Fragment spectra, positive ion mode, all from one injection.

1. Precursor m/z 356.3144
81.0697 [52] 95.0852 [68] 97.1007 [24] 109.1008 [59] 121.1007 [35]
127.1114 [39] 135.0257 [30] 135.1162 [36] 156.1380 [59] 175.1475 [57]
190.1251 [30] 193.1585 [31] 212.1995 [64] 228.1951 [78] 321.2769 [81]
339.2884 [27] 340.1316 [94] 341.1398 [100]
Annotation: The ion is C21H42NO3+. RT 11.0 min.
Peak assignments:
  81.0697 C6H9+
  95.0852 C7H11+
  97.1007 C7H13+
  109.1008 C8H13+
  121.1007 C9H13+
  127.1114 C8H15O+
  135.1162 C10H15+
  156.1380 C9H18NO+
  175.1475 C13H19+ loss of C8H23NO3
  193.1585 C13H21O+ loss of C8H21NO2
  212.1995 C13H26NO+ loss of C8H16O2
  228.1951 C13H26NO2+ loss of C8H16O
  321.2769 C21H37O2+ loss of H2O + NH3
  339.2884 C21H39O3+ loss of NH3

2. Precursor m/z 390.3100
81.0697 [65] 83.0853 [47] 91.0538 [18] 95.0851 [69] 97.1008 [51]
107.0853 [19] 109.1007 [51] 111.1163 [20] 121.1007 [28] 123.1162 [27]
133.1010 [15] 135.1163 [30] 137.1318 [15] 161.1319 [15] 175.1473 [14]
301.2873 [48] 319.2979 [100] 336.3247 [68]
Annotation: By mass alone: 161.1319 C12H17+, 137.1318 C10H17+, 135.1163 C10H15+, 133.1010 C10H13+, 123.1162 C9H15+, 121.1007 C9H13+, 111.1163 C8H15+, 109.1007 C8H13+, 107.0853 C8H11+, 97.1008 C7H13+, 95.0851 C7H11+, 91.0538 C7H7+, 83.0853 C6H11+, 81.0697 C6H9+. Possible markers: 91.0538 (benzyl or tropylium). Formula: undetermined. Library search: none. RT 11.1 min.

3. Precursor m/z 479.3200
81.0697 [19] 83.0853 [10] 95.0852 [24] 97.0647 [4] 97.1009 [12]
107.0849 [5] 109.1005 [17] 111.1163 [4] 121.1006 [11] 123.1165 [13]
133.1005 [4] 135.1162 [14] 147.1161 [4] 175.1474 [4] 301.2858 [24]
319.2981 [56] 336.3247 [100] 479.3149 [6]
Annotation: By mass alone: 135.1162 C10H15+, 123.1165 C9H15+, 121.1006 C9H13+, 109.1005 C8H13+, 97.1009 C7H13+, 95.0852 C7H11+, 83.0853 C6H11+, 81.0697 C6H9+. Candidate ion formulas, none certain: C25H43N4O5+ 0.15. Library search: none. RT 11.2 min.

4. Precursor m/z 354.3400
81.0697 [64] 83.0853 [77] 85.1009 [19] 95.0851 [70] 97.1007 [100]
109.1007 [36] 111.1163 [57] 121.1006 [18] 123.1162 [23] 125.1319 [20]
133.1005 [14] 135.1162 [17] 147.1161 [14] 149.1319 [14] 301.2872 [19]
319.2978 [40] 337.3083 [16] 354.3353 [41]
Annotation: By mass alone: 149.1319 C11H17+, 147.1161 C11H15+, 135.1162 C10H15+, 133.1005 C10H13+, 125.1319 C9H17+, 123.1162 C9H15+, 121.1006 C9H13+, 111.1163 C8H15+, 109.1007 C8H13+, 97.1007 C7H13+, 95.0851 C7H11+, 85.1009 C6H13+, 83.0853 C6H11+, 81.0697 C6H9+. Formula: undetermined. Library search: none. RT 11.2 min.

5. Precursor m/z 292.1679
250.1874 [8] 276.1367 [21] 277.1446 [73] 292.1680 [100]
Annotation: Likely formula C20H21NO ([M+H]+, ion C20H22NO+). RT 11.2 min.
Peak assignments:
  276.1367 C19H18NO+ loss of CH4
  277.1446 C19H19NO+•
  292.1680 precursor

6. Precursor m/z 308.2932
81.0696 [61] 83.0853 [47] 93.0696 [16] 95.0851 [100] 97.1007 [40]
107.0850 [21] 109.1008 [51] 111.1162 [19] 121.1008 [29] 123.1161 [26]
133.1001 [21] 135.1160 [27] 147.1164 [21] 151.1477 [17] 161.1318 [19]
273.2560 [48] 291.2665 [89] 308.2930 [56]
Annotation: Likely formula C20H37NO ([M+H]+, ion C20H38NO+). RT 11.3 min.
Peak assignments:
  81.0696 C6H9+
  83.0853 C6H11+
  93.0696 C7H9+
  95.0851 C7H11+
  97.1007 C7H13+
  107.0850 C8H11+
  109.1008 C8H13+ loss of C12H25NO
  111.1162 C8H15+ loss of C12H23NO
  121.1008 C9H13+ loss of C11H25NO
  123.1161 C9H15+ loss of C11H23NO
  133.1001 C10H13+ loss of C10H25NO
  135.1160 C10H15+ loss of C10H23NO
  147.1164 C11H15+ loss of C9H23NO
  151.1477 C11H19+ loss of C9H19NO
  161.1318 C12H17+ loss of C8H21NO
  273.2560 C20H33+ loss of H2O + NH3
  291.2665 C20H35O+ loss of NH3
  308.2930 precursor

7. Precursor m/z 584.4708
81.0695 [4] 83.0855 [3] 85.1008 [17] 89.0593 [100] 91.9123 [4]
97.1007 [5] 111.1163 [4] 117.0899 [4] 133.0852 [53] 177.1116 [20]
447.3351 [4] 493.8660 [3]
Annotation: [M+NH4]+ of C30H62O9; a weak lead is CCCCCCCCCCCCCCOCCOCCOCCOCCOCCOCCOCCOCCO or something close to it. RT 11.3 min.
Possible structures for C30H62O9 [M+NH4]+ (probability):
  0.57 CCCCCCCCCCCCCCOCCOCCOCCOCCOCCOCCOCCOCCO
  0.43 none of these
Peak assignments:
  85.1008 C6H13+
  89.0593 C4H9O2+
  97.1007 C7H13+
  111.1163 C8H15+
  117.0899 C6H13O2+
  133.0852 C6H13O3+
  177.1116 C8H17O4+

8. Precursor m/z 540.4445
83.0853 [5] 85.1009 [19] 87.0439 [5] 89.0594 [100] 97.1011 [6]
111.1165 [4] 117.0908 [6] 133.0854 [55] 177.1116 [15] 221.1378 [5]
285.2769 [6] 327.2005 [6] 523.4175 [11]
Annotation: [M+NH4]+ of C28H58O8; a weak lead is CCCCCCCCCCCCCCOCCOCCOCCOCCOCCOCCOCCO or something close to it. Likely class: Organooxygen compounds. RT 11.3 min.
Possible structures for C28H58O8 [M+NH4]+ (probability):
  0.52 CCCCCCCCCCCCCCOCCOCCOCCOCCOCCOCCOCCO
  0.48 none of these
Peak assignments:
  83.0853 C6H11+
  85.1009 C6H13+
  87.0439 C4H7O2+
  97.1011 C7H13+
  117.0908 C6H13O2+
  285.2769 C18H37O2+
  327.2005 C14H31O8+
  523.4175 C28H59O8+ loss of NH3

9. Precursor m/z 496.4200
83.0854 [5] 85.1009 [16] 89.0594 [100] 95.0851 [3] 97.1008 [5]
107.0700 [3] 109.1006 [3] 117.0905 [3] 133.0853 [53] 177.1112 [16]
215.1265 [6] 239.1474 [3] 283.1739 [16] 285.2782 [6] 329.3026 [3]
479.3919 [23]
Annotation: Likely formula C26H54O7 ([M+NH4]+, ion C26H58NO7+). This scan alone may not settle the call. RT 11.3 min.
Possible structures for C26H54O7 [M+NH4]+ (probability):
  0.22 3,6,9,12,15,18-Hexaoxadotriacontan-1-ol, CCCCCCCCCCCCCCOCCOCCOCCOCCOCCOCCO
  0.78 none of these
Peak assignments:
  83.0854 C6H11+
  85.1009 C6H13+
  97.1008 C7H13+
  215.1265 C11H19O4+
  283.1739 C12H27O7+
  479.3919 C26H55O7+ loss of NH3

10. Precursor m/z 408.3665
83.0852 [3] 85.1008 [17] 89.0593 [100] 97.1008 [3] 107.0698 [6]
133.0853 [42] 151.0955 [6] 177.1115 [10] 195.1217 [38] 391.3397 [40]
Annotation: [M+NH4]+ of C22H46O5; a weak lead is 2-[2-[2-(2-tetradecoxyethoxy)ethoxy]ethoxy]ethanol, CCCCCCCCCCCCCCOCCOCCOCCOCCO or something close to it. RT 11.3 min.
Possible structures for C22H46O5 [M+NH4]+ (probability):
  0.69 2-[2-[2-(2-tetradecoxyethoxy)ethoxy]ethoxy]ethanol, CCCCCCCCCCCCCCOCCOCCOCCOCCO
  0.31 none of these
Peak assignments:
  85.1008 C6H13+
  107.0698 C4H11O3+
  151.0955 C6H15O4+
  195.1217 C8H19O5+
  391.3397 C22H47O5+ loss of NH3

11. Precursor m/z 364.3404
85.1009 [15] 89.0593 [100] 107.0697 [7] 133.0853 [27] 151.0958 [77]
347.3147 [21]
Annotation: [M+NH4]+ of C20H42O4; a weak lead is 2-[2-(2-tetradecoxyethoxy)ethoxy]ethanol, CCCCCCCCCCCCCCOCCOCCOCCO or something close to it. RT 11.4 min.
Possible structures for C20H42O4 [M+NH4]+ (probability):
  0.61 2-[2-(2-tetradecoxyethoxy)ethoxy]ethanol, CCCCCCCCCCCCCCOCCOCCOCCO
  0.39 none of these
Peak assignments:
  85.1009 C6H13+
  107.0697 C4H11O3+
  151.0958 C6H15O4+
  347.3147 C20H43O4+ loss of NH3

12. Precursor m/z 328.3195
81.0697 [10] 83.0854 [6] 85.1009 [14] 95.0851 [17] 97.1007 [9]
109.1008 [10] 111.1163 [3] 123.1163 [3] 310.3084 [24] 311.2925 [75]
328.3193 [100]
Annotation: [M+H]+ of C20H41NO2; probably NAE 18:0, CCCCCCCCCCCCCCCCCC(=O)NCCO or a near isomer. RT 11.5 min.
Possible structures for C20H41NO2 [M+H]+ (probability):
  0.82 NAE 18:0, CCCCCCCCCCCCCCCCCC(=O)NCCO
  0.18 none of these
Peak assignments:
  81.0697 C6H9+
  83.0854 C6H11+
  85.1009 C6H13+
  95.0851 C7H11+
  97.1007 C7H13+
  109.1008 C8H13+
  123.1163 C9H15+
  310.3084 C20H40NO+ loss of H2O
  311.2925 C20H39O2+ loss of NH3
  328.3193 precursor

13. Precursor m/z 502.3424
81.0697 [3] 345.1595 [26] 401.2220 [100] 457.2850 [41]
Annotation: Losses from the precursor: C2H7N to 457.2850. Candidate ion formulas, none certain: C30H49NO3P+ 0.25. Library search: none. RT 11.5 min.

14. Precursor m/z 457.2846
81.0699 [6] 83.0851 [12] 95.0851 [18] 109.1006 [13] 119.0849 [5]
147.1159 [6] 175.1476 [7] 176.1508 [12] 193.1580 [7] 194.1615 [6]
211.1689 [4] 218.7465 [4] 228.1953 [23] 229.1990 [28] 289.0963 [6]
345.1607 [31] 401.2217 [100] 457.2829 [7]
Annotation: Tentative composition C28H42O3P+. This scan alone may not settle the call. RT 11.5 min.
Possible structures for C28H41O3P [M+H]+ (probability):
  0.17 CC(C)(C)c1cc(C(C)(C)C)c2op(O)oc3c(C(C)(C)C)cc(C(C)(C)C)cc3c2c1
  0.83 none of these
Peak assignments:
  81.0699 C6H9+
  83.0851 C6H11+
  95.0851 C7H11+
  109.1006 C8H13+
  119.0849 C9H11+
  147.1159 C11H15+
  175.1476 C13H19+
  345.1607 C20H26O3P+ loss of C8H16
  401.2217 C24H34O3P+ loss of C4H8
  457.2829 precursor

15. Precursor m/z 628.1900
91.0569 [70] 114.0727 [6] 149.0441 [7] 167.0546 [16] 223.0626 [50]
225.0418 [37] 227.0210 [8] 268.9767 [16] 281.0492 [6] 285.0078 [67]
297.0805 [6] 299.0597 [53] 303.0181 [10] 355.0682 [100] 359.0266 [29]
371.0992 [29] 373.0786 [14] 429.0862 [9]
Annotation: Reads as siloxane background ion. RT 11.5 min.

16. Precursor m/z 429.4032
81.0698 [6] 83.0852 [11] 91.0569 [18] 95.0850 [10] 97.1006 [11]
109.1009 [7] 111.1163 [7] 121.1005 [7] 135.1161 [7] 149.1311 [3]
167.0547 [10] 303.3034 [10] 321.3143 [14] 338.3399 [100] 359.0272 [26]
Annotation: Tentative composition C25H53N2O3+. RT 11.5 min.
Peak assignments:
  81.0698 C6H9+
  83.0852 C6H11+
  95.0850 C7H11+
  97.1006 C7H13+
  109.1009 C8H13+
  111.1163 C8H15+
  121.1005 C9H13+
  135.1161 C10H15+
  303.3034 C22H39+ loss of C3H14N2O3
  321.3143 C22H41O+ loss of C3H12N2O2
  338.3399 C22H44NO+ loss of C3H9NO2

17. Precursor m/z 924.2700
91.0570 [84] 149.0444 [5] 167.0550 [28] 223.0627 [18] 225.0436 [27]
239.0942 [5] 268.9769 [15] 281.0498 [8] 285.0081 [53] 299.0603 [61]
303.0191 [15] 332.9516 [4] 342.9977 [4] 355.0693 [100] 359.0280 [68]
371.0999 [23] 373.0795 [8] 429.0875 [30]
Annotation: Reads as siloxane background ion. RT 11.6 min.

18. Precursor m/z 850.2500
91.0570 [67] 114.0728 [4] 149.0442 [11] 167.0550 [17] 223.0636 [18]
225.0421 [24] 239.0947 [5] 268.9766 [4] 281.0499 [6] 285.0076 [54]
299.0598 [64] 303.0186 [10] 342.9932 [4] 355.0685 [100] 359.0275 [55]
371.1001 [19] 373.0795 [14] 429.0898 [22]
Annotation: Reads as siloxane background ion. RT 11.6 min.

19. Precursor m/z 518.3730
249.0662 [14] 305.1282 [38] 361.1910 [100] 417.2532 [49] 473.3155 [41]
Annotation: Losses from the precursor: C2H7N to 473.3155. Candidate ion formulas, none certain: C31H53NO3P+ 0.18. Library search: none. RT 11.9 min.

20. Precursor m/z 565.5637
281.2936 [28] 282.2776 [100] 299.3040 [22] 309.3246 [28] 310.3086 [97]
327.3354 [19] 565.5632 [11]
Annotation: [M+H]+ of C36H72N2O2; probably N-[2-(hexadecanoylamino)ethyl]octadecanamide, CCCCCCCCCCCCCCCCCC(=O)NCCNC(=O)CCCCCCCCCCCCCCC or a near isomer. RT 11.9 min.
Possible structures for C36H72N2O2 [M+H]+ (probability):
  0.73 N-[2-(hexadecanoylamino)ethyl]octadecanamide, CCCCCCCCCCCCCCCCCC(=O)NCCNC(=O)CCCCCCCCCCCCCCC
  0.27 none of these
Peak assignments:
  281.2936 C18H37N2+
  282.2776 C18H36NO+
  299.3040 C18H39N2O+
  309.3246 C20H41N2+
  310.3086 C20H40NO+
  327.3354 C20H43N2O+
  565.5632 precursor

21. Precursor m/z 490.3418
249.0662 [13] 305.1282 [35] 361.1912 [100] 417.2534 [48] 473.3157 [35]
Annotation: Tentative composition C29H49NO3P+. RT 11.9 min.
Possible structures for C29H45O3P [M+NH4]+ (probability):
  0.30 bis(2,4-ditert-butylphenyl) methyl phosphite, COP(Oc1ccc(C(C)(C)C)cc1C(C)(C)C)Oc1ccc(C(C)(C)C)cc1C(C)(C)C
  0.11 CC(C)(C)c1ccc(OP(C)(=O)Oc2ccc(C(C)(C)C)cc2C(C)(C)C)c(C(C)(C)C)c1
  0.59 none of these
Peak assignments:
  249.0662 C13H14O3P+
  305.1282 C17H22O3P+ loss of C12H27N
  361.1912 C21H30O3P+ loss of C8H19N
  417.2534 C25H38O3P+ loss of C4H11N
  473.3157 C29H46O3P+ loss of NH3

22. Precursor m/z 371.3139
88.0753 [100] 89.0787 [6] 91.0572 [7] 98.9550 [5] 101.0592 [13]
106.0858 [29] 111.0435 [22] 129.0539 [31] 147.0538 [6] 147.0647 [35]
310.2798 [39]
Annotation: Tentative composition C22H43O4+. Another ion of the same compound would help confirm this. Some main peaks are unassigned, so the spectrum may be mixed. RT 11.9 min.

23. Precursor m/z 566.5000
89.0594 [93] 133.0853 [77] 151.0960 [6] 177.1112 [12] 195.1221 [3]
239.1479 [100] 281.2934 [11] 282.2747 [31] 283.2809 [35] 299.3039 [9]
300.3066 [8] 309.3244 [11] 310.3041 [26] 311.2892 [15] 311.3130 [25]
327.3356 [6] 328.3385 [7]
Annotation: By mass alone: 151.0960 C6H15O4+, 133.0853 C6H13O3+, 89.0594 C4H9O2+. Possible markers: 133.0853 (polyethylene glycol unit), 89.0594 (polyethylene glycol unit). Formula: undetermined. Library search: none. RT 11.9 min.

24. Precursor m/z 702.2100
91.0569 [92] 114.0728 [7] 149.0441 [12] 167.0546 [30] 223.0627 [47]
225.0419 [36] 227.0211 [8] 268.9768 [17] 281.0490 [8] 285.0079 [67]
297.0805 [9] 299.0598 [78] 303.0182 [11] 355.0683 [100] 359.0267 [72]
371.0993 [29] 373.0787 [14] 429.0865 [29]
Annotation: Reads as siloxane background ion. RT 11.9 min.

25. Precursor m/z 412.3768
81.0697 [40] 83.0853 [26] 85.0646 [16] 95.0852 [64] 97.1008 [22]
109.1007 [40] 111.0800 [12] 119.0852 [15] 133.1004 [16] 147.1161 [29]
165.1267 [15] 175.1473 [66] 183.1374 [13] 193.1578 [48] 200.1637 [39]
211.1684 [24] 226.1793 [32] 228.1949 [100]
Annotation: Likely formula C25H49NO3 ([M+H]+, ion C25H50NO3+). This scan alone may not settle the call. RT 12.1 min.
Possible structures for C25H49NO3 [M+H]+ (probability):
  0.08 CCCCCCCCCCCCOC(=O)CCCCCCCCCCCC(N)=O (in silico)
  0.07 CCCCCCCCCCCCNC(=O)CCCCCCCCCCCC(=O)O (in silico)
  0.85 none of these
Peak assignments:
  81.0697 C6H9+
  83.0853 C6H11+
  85.0646 C5H9O+
  95.0852 C7H11+
  97.1008 C7H13+
  109.1007 C8H13+
  111.0800 C7H11O+
  119.0852 C9H11+
  133.1004 C10H13+
  147.1161 C11H15+
  165.1267 C11H17O+
  175.1473 C13H19+
  183.1374 C11H19O2+
  193.1578 C13H21O+
  200.1637 C11H22NO2+
  211.1684 C13H23O2+
  226.1793 C13H24NO2+ loss of C12H26O
  228.1949 C13H26NO2+ loss of C12H24O

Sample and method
Mass spectrometer: Q Exactive
Method: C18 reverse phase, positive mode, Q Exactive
Run type: blank
Project: Soil DOM
